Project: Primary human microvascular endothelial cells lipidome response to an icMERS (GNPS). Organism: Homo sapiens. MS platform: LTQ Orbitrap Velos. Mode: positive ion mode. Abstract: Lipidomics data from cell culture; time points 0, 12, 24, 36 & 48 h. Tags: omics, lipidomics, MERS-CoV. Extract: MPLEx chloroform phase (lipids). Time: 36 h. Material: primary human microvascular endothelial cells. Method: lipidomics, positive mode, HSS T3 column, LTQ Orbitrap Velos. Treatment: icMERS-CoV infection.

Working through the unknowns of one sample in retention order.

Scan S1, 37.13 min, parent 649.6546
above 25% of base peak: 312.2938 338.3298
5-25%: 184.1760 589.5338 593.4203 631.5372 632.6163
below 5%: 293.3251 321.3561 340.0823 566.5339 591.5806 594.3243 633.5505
Ion formula probably C42H85N2O2+. A better scan would help confirm this.

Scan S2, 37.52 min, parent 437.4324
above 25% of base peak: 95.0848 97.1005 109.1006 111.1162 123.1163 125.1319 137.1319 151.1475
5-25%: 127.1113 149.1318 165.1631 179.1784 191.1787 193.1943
Ion C29H57O2+, likely [M+H]+ of C29H56O2; structure open. Confidence 0.86.
Peak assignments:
m/z 95.0848 C7H11+
m/z 97.1005 C7H13+
m/z 109.1006 C8H13+
m/z 111.1162 C8H15+
m/z 123.1163 C9H15+
m/z 125.1319 C9H17+
m/z 127.1113 C8H15O+
m/z 137.1319 C10H17+
m/z 149.1318 C11H17+
m/z 151.1475 C11H19+
m/z 165.1631 C12H21+
m/z 179.1784 C13H23+
m/z 191.1787 C14H23+
m/z 193.1943 C14H25+

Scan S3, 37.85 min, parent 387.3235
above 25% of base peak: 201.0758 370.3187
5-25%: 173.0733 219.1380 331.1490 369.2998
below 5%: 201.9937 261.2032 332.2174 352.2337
Ion formula probably C24H44NaO2+. This ion alone may not settle the call.

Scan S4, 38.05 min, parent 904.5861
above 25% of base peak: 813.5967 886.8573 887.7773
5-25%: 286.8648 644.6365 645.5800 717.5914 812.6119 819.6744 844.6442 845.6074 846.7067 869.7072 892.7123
Ion formula probably C47H87NO13P+. Much of the strong signal is not assigned to this ion.

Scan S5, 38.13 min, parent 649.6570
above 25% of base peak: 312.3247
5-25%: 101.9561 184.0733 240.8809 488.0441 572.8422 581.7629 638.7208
Ion formula probably C42H85N2O2+. Likely class: Fatty Acyls. Confidence 0.78.
Peak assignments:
m/z 312.3247 C20H42NO+

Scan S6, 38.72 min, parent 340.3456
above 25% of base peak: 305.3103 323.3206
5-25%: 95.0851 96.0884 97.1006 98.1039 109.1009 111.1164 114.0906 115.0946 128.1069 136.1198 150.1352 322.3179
Precursor loses NH3 to 323.3206, H2O + NH3 to 305.3103. Low-mass fragments fit 128.1069 C7H14NO+, 111.1164 C8H15+, 109.1009 C8H13+, 97.1006 C7H13+, 95.0851 C7H11+. Formula: undetermined. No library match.

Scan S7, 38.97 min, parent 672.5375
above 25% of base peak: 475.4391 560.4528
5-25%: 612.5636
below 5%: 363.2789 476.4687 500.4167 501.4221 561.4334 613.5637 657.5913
Ion formula probably C38H74NO8+. A better scan would help confirm this. Confidence 0.69.
Peak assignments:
m/z 475.4391 C31H57NO2+•
m/z 560.4528 C31H62NO7+

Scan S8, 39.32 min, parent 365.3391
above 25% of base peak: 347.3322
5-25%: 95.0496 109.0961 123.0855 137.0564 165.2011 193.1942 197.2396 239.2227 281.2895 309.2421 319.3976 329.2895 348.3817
Ion formula C24H45O2+; adduct and structure open. A better scan would help confirm this.

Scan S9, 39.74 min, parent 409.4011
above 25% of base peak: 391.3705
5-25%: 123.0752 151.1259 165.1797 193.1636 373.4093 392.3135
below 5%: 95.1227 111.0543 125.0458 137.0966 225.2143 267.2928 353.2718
Ion formula C27H53O2+; adduct and structure open. A better scan would help confirm this. Much of the strong signal is not assigned to this ion.

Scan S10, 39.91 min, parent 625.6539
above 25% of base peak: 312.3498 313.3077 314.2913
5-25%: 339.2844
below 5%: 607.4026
Tentative formulas, best first: C40H85N2O2+ (score 0.11, explains 76%). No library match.

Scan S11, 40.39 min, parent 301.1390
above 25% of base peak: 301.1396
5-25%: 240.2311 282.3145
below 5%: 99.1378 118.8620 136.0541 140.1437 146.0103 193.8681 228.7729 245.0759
Precursor loses C4H8 to 245.0759. Low-mass fragments fit 140.1437 C9H18N+. Formula: undetermined. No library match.

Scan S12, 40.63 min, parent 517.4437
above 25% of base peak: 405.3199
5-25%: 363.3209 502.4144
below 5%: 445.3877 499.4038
Tentative formulas, best first: C30H61O6+ (score 0.69, explains 48%). If right, neutral C30H60O6, [M+H]+. Under C30H61O6+: fragments: 445.3877 C26H53O5+, 405.3199 C22H45O6+. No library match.

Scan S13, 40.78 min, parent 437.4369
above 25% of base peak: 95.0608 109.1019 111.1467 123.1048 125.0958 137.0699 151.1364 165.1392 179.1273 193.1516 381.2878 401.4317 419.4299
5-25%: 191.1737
Low-mass fragments fit 125.0958 C8H13O+, 95.0608 C5H7N2+. Formula: undetermined. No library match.

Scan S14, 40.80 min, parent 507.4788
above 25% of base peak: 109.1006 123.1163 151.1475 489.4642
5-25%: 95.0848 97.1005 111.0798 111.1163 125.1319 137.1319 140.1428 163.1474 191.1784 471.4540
Low-mass fragments fit 163.1474 C12H19+, 151.1475 C11H19+, 140.1428 C9H18N+, 137.1319 C10H17+, 125.1319 C9H17+, 123.1163 C9H15+, 111.1163 C8H15+, 109.1006 C8H13+, 97.1005 C7H13+, 95.0848 C7H11+. Formula: undetermined. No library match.

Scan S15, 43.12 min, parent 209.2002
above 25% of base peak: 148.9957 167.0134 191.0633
Ion formula C13H25N2+; adduct and structure open. A better scan would help confirm this. Much of the strong signal is not assigned to this ion.
